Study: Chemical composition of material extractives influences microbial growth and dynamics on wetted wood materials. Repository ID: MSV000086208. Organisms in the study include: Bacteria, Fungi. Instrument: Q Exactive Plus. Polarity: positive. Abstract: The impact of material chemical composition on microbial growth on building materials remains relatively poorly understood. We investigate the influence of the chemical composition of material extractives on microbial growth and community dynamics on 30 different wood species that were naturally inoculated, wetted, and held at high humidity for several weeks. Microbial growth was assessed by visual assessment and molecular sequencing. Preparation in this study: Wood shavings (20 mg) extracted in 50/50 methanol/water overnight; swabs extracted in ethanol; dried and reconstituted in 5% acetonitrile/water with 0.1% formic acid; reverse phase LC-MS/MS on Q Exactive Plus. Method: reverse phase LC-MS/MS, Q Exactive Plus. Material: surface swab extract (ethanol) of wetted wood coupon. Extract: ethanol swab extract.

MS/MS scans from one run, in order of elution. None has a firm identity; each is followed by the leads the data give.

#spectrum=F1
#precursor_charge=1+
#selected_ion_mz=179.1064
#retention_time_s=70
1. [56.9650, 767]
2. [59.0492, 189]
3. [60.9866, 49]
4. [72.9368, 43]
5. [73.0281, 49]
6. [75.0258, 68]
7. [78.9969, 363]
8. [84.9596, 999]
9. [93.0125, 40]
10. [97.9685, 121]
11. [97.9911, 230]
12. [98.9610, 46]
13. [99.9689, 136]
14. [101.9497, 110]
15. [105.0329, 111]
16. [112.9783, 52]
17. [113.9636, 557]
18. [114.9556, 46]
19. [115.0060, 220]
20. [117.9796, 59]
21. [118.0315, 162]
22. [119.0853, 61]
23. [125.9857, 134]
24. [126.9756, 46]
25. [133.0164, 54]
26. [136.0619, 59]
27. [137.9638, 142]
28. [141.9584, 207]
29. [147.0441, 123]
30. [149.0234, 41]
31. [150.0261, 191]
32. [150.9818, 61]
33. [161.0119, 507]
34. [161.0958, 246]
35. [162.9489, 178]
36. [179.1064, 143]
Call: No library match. No formula scored well. Low-mass fragments fit 59.0492 C3H7O+.

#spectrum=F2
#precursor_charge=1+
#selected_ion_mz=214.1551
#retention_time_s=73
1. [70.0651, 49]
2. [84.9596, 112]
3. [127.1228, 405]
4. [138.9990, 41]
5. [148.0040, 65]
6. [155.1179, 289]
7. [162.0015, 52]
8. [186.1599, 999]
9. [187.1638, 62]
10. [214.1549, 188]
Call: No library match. No formula scored well. Low-mass fragments fit 127.1228 C7H15N2+.

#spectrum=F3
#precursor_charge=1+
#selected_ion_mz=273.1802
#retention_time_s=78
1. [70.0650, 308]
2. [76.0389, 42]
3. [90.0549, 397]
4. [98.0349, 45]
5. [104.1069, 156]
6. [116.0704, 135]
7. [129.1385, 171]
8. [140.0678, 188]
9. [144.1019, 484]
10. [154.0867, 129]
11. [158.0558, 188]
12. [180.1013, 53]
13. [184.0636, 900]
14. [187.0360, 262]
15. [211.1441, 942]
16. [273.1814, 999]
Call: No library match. No formula scored well. Low-mass fragments fit 129.1385 C7H17N2+, 116.0704 C5H10NO2+, 104.1069 C5H14NO+, 90.0549 C3H8NO2+, 70.0650 C4H8N+.

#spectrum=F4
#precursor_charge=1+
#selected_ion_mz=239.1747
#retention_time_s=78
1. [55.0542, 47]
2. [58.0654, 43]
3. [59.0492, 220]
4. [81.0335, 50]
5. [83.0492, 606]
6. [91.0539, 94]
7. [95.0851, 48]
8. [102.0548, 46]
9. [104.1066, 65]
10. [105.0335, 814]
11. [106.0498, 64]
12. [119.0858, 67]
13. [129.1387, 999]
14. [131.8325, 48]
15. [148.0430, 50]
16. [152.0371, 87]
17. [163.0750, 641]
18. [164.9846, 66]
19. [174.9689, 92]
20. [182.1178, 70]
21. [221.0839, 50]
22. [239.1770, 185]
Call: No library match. No formula scored well. Low-mass fragments fit 129.1387 C7H17N2+, 104.1066 C5H14NO+, 59.0492 C3H7O+.

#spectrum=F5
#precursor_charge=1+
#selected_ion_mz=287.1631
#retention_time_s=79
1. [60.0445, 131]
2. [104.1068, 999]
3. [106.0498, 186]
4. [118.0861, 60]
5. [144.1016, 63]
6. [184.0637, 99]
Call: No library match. No formula scored well. Low-mass fragments fit 118.0861 C5H12NO2+, 104.1068 C5H14NO+, 60.0445 C2H6NO+.

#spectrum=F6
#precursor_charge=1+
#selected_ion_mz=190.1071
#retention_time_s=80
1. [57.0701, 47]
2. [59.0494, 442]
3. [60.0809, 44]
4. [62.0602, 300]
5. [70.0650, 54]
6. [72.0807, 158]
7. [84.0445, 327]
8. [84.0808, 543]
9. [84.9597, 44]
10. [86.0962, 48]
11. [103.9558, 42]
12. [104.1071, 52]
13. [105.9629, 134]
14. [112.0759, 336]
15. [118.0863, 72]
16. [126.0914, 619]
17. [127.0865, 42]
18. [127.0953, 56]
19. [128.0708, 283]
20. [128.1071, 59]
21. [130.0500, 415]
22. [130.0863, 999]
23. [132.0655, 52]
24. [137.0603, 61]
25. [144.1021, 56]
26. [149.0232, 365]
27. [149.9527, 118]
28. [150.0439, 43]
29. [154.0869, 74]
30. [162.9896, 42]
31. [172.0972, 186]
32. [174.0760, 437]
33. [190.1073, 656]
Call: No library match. No formula scored well. Low-mass fragments fit 118.0863 C5H12NO2+, 104.1071 C5H14NO+, 84.0808 C5H10N+, 72.0807 C4H10N+, 70.0650 C4H8N+, 62.0602 C2H8NO+, 59.0494 C3H7O+.

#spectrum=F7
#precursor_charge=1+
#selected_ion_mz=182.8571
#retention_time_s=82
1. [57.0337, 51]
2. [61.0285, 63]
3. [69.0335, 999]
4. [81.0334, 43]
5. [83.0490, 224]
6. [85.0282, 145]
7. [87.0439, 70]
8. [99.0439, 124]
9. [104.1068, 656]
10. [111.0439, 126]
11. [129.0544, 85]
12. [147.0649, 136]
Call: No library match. No formula scored well.

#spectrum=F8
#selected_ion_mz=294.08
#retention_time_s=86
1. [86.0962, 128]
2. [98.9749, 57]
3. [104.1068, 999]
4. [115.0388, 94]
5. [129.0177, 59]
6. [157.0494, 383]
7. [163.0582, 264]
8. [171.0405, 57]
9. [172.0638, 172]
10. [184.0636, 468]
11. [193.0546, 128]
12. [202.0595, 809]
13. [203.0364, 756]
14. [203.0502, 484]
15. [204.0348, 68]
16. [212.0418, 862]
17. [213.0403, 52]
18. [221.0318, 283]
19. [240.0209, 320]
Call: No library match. No formula scored well. Low-mass fragments fit 104.1068 C5H14NO+, 86.0962 C5H12N+.

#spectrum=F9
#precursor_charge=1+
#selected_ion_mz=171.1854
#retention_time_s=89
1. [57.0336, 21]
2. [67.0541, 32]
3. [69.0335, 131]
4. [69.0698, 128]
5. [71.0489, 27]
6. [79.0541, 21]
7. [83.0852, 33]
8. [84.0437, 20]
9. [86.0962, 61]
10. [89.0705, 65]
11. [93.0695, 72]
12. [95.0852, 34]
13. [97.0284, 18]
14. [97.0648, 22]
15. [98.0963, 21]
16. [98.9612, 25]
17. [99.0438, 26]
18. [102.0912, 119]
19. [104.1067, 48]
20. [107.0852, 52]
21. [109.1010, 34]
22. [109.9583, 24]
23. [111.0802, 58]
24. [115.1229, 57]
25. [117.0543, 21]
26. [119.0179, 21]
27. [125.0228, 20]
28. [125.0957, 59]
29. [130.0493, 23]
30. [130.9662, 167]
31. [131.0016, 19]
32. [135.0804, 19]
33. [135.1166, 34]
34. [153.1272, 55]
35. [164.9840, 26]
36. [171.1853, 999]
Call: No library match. No formula scored well. Low-mass fragments fit 115.1229 C6H15N2+, 98.0963 C6H12N+, 86.0962 C5H12N+, 83.0852 C6H11+, 69.0698 C5H9+.

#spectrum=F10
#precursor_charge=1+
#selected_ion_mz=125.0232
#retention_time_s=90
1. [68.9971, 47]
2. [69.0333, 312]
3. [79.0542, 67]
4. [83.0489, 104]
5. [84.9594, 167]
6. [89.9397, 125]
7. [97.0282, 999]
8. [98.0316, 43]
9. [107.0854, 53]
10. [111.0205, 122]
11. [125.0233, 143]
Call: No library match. No formula scored well.

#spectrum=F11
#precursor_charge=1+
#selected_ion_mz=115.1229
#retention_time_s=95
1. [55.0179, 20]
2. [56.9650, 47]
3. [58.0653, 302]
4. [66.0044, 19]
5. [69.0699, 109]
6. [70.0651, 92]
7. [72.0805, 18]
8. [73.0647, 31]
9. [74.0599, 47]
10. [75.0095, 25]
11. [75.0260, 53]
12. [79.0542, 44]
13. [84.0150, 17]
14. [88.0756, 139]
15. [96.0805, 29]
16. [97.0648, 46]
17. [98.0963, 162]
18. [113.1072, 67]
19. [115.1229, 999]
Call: The ion at 58.0653 would be the monomer if this is a proton-bound dimer. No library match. No formula scored well. Low-mass fragments fit 113.1072 C6H13N2+, 98.0963 C6H12N+, 72.0805 C4H10N+, 70.0651 C4H8N+, 69.0699 C5H9+, 58.0653 C3H8N+.

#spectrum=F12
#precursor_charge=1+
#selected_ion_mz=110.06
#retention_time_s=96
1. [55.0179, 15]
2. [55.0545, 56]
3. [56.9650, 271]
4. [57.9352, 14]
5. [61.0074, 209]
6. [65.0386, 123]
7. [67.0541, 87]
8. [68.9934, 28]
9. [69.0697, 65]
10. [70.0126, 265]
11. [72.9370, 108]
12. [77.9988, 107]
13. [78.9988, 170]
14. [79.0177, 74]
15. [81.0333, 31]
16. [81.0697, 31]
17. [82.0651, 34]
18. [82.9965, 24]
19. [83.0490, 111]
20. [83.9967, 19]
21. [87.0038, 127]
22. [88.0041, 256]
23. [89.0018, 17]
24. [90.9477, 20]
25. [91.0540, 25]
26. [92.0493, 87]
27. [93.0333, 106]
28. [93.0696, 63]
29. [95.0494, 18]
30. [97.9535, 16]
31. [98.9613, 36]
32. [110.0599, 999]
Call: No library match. No formula scored well. Low-mass fragments fit 55.0545 C4H7+, 55.0179 C3H3O+.

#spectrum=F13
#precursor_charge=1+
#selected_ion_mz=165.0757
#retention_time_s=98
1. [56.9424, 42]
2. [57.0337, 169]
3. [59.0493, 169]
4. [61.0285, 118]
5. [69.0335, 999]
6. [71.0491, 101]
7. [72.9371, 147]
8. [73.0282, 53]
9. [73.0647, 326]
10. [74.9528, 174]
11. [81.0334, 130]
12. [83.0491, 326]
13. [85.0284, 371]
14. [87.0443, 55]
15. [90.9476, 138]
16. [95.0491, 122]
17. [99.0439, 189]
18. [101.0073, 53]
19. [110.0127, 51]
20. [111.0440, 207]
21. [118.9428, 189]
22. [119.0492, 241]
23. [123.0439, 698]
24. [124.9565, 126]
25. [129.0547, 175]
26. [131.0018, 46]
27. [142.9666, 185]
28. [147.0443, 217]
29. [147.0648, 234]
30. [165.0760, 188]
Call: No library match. No formula scored well. Low-mass fragments fit 87.0443 C4H7O2+, 73.0282 C3H5O2+, 61.0285 C2H5O2+, 59.0493 C3H7O+, 57.0337 C3H5O+.

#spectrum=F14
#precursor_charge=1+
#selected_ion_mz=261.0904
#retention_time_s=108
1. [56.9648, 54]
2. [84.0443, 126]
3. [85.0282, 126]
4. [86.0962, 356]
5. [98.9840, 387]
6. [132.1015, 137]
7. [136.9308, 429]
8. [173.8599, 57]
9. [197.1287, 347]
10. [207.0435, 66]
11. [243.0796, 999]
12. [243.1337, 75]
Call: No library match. No formula scored well. Low-mass fragments fit 86.0962 C5H12N+.

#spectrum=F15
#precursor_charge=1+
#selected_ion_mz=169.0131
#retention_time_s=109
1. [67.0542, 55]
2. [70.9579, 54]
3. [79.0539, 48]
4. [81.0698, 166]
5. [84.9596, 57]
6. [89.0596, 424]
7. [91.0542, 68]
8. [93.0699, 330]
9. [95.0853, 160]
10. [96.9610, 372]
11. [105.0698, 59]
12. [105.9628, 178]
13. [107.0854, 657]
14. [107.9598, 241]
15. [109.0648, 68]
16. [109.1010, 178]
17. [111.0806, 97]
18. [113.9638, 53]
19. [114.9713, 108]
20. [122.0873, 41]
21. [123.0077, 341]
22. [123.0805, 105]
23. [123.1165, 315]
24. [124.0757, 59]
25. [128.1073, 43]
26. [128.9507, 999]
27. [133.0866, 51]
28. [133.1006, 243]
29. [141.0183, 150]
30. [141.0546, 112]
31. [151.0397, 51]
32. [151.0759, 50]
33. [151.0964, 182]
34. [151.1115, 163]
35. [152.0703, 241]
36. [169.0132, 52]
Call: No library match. No formula scored well.

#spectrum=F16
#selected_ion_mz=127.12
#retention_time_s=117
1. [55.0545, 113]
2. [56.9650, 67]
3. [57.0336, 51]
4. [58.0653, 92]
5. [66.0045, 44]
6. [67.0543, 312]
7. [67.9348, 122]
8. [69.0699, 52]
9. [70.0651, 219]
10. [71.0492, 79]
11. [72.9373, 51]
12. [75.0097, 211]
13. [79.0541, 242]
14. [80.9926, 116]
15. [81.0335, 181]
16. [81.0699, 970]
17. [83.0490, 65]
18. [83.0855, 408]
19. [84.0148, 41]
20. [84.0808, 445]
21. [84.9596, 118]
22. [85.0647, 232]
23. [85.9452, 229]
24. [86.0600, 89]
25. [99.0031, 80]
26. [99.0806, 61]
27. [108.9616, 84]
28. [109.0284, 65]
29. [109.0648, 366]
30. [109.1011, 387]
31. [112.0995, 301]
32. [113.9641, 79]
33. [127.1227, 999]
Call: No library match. No formula scored well.
